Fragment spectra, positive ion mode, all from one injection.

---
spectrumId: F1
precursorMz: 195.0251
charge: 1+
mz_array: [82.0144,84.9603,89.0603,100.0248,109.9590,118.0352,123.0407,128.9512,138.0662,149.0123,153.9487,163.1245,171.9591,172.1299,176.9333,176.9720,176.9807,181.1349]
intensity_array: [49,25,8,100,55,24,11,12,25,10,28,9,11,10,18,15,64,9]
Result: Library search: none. Formula: undetermined. RT = 156 s

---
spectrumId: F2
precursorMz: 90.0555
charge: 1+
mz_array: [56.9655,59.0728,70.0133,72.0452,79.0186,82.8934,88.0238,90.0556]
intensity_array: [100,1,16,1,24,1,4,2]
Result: Ion formula probably C3H8NO2+. Much of the strong signal is not assigned to this ion. RT = 153 s

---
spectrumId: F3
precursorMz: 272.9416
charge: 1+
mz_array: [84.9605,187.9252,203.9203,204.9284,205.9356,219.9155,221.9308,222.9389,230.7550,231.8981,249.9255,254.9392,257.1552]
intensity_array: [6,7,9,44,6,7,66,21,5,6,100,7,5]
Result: Likely inorganic or metal-containing ion. (p = 0.80). RT = 155 s

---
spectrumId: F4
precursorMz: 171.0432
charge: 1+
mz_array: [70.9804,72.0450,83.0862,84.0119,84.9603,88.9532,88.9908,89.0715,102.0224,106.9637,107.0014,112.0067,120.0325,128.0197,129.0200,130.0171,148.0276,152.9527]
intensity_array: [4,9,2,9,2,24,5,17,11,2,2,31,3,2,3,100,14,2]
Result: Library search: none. Formula: undetermined. Low-mass fragments fit 89.0715 C3H9N2O+. RT = 157 s

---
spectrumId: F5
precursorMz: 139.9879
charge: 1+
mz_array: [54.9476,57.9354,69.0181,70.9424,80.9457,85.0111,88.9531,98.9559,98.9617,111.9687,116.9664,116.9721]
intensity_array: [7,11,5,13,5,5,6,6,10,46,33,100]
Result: Likely inorganic or metal-containing ion. (p = 0.80). RT = 151 s

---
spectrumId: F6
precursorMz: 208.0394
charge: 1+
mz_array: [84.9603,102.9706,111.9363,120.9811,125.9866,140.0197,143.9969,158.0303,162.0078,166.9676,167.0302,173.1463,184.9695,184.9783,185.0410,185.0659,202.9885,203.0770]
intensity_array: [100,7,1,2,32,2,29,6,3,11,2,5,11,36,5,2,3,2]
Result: Likely inorganic or metal-containing ion. (p = 0.80). RT = 158 s

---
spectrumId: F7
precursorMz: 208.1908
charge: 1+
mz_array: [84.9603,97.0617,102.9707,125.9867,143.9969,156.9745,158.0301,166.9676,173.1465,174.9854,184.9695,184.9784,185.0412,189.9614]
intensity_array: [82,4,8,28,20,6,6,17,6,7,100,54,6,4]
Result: Likely inorganic or metal-containing ion. (p = 0.80). RT = 155 s

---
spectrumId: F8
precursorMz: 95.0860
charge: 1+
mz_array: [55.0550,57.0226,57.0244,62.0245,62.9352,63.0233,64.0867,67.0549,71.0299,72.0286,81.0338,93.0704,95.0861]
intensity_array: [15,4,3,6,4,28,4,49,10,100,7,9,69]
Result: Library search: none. Formula: undetermined. Neutral losses: C2H4 to 67.0549. Low-mass fragments fit 93.0704 C7H9+, 67.0549 C5H7+, 55.0550 C4H7+. RT = 153 s

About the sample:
Species: Spodoptera frugiperda fed on Gossypium (cotton)
Mass spectrometer: Q Exactive
Preparation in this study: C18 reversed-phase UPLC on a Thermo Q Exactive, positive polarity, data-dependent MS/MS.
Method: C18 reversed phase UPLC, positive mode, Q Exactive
Material: larval midgut content
Dataset: Massive Cotton pos gutcontent faeces
MassIVE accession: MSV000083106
